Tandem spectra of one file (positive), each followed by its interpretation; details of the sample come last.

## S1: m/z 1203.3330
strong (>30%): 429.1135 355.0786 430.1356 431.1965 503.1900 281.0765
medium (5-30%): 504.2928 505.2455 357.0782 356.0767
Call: Likely siloxane background ion. A better scan would help confirm this. (p = 0.93). RT 25.9 min.

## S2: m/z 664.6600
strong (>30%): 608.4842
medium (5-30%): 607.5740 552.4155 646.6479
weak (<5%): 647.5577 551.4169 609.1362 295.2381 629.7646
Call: Tentative composition C43H86NO3+. A better scan would help confirm this. Some main peaks are unassigned, so the spectrum may be mixed. RT 25.8 min.

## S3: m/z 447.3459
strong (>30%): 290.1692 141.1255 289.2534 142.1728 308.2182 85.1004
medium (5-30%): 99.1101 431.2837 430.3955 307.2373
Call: Tentative composition C28H47O4+. Some main peaks are unassigned, so the spectrum may be mixed. RT 25.7 min.

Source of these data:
Instrument: LTQ Velos ETD
Preparation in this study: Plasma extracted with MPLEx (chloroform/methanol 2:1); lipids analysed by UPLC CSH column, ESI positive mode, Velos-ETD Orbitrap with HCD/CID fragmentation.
Method: LC-MS/MS lipidomics, positive mode
Run type: pooled QC
Title: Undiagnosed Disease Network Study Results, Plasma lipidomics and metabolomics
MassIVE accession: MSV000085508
